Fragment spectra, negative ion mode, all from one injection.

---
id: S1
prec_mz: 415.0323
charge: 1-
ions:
- [135.0434, 21, "C8H7O2-"]
- [161.0227, 55, "C9H5O3-"]
- [179.0333, 4, "C9H7O4-"]
- [335.0756, 100, "C16H15O8- (loss of SO3)"]
- [415.0322, 37, "precursor"]
Assignment: Tentative composition C16H15O11S-. (p = 0.58). Retention time: 1.3 min. CE 30.
Chance of each structure for C16H16O11S [M-H]-: O=C(C=Cc1ccc(O)c(O)c1)OC1CC(C(=O)O)=CC(O)C1OS(=O)(=O)O, p=0.27 | something else, p=0.73

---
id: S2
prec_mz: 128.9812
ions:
- [56.9968, 8, "C2HO2- (loss of C2O3)"]
- [66.0744, 7]
- [72.9915, 82, "C2HO3- (loss of C2O2)"]
- [100.9864, 100, "C3HO4- (loss of CO)"]
- [101.1374, 10]
- [128.9812, 13, "precursor"]
Assignment: Ion C4HO5-, likely [M-H]- of C4H2O5; structure open. (p = 0.76). Retention time: 1.4 min. CE 30.

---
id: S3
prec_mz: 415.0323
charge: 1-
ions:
- [161.0226, 15, "C9H5O3-"]
- [173.0439, 24, "C7H9O5-"]
- [179.0333, 9, "C9H7O4-"]
- [335.0755, 100, "C16H15O8- (loss of SO3)"]
- [415.0321, 37, "precursor"]
Assignment: Tentative composition C16H15O11S-. (p = 0.58). Retention time: 1.5 min. CE 30.
Chance of each structure for C16H16O11S [M-H]-: O=C(C=Cc1ccc(O)c(O)c1)OC1CC(C(=O)O)=CC(O)C1OS(=O)(=O)O, p=0.27 | something else, p=0.73

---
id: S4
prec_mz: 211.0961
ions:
- [99.0798, 5, "C6H11O-"]
- [167.1059, 100, "C10H15O2- (loss of CO2)"]
- [193.0855, 4, "C11H13O3- (loss of H2O)"]
- [211.0966, 17, "precursor"]
Assignment: Tentative composition C11H15O4-. (p = 0.63). Retention time: 1.1 min. CE 30.
Chance of each structure for C11H16O4 [M-H]-: Methylenolactocin, C=C1C(=O)OC(CCCCC)C1C(=O)O, p=0.16 | 4-pentyl-3,3a,4,6a-tetrahydrofuro[2,3-c]furan-2,6-dione, CCCCCC1OC(=O)C2OC(=O)CC12, p=0.07 | something else, p=0.77

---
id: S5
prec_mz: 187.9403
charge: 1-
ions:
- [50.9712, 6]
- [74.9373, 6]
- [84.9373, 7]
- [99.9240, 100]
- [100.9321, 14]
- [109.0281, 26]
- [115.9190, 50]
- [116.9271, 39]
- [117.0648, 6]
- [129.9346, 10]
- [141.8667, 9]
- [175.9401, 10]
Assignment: Likely inorganic or metal-containing ion. (p = 0.80). Retention time: 1.0 min. CE 30.

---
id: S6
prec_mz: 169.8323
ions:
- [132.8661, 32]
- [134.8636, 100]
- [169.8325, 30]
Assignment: Likely inorganic or metal-containing ion. A better scan would help confirm this. (p = 0.78). Retention time: 1.4 min. CE 30.

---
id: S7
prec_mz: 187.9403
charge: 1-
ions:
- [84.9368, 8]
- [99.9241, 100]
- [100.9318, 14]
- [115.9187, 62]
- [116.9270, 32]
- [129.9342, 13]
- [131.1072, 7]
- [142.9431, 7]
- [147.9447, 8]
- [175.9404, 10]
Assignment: Likely inorganic or metal-containing ion. (p = 0.80). Retention time: 1.2 min. CE 30.

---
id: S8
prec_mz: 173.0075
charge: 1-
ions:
- [59.0122, 78, "C2H3O2-"]
- [71.0122, 25, "C3H3O2-"]
- [72.9914, 12, "C2HO3-"]
- [89.0227, 28, "C3H5O3- (loss of C3O3)"]
- [99.0070, 6, "C4H3O3- (loss of C2H2O3)"]
- [117.0176, 100, "C4H5O4- (loss of C2O2)"]
Assignment: Ion C6H5O6-, likely [M-H]- of C6H6O6; structure open. A better scan would help confirm this. (p = 0.85). Retention time: 1.3 min. CE 30.

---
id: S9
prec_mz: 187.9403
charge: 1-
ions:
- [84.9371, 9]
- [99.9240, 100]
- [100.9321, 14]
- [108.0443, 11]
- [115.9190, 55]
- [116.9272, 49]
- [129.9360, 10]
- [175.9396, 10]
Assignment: Likely inorganic or metal-containing ion. (p = 0.80). Retention time: 1.5 min. CE 30.

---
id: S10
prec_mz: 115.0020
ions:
- [50.0763, 53]
- [71.0116, 57, "C3H3O2- (loss of CO2)"]
- [115.0020, 100, "precursor"]
Assignment: Tentative composition C4H3O4-. This ion alone may not settle the call. (p = 0.88). Retention time: 1.3 min. CE 30.

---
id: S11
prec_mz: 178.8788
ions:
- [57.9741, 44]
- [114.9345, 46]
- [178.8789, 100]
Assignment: Likely inorganic or metal-containing ion. (p = 0.65). Retention time: 1.2 min. CE 30.

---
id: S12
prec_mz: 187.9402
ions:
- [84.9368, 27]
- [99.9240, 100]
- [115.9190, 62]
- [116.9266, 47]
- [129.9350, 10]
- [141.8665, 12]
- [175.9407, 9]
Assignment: Likely inorganic or metal-containing ion. (p = 0.80). Retention time: 1.1 min. CE 30.

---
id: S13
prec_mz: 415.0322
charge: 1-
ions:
- [135.0434, 29, "C8H7O2-"]
- [161.0227, 74, "C9H5O3-"]
- [179.0330, 7, "C9H7O4-"]
- [253.0013, 6, "C7H9O8S-"]
- [335.0758, 100, "C16H15O8- (loss of SO3)"]
- [415.0321, 86, "precursor"]
Assignment: Tentative composition C16H15O11S-. (p = 0.58). Retention time: 1.3 min. CE 30.
Chance of each structure for C16H16O11S [M-H]-: O=C(C=Cc1ccc(O)c(O)c1)OC1CC(C(=O)O)=CC(O)C1OS(=O)(=O)O, p=0.27 | something else, p=0.73

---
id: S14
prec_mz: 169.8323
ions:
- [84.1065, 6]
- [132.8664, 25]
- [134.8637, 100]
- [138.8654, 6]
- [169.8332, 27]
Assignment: Likely inorganic or metal-containing ion. (p = 0.65). Retention time: 1.3 min. CE 30.

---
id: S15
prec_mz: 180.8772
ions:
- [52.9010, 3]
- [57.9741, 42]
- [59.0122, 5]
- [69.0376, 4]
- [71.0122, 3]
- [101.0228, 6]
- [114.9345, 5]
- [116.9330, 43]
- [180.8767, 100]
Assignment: Likely inorganic or metal-containing ion. (p = 0.80). Retention time: 1.2 min. CE 30.

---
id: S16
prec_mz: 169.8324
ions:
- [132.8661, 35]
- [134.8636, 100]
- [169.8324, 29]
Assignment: Likely inorganic or metal-containing ion. A better scan would help confirm this. (p = 0.78). Retention time: 1.0 min. CE 30.

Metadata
Source: Homo sapiens
Instrument: Thermo Q Exactive Plus Orbitrap
Study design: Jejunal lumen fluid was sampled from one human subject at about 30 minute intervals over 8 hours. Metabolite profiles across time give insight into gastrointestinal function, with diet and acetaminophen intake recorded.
Time: time point 5
Method: HILIC, negative mode
Material: jejunum lumen supernatant
This injection: factor: Time point 5
Project: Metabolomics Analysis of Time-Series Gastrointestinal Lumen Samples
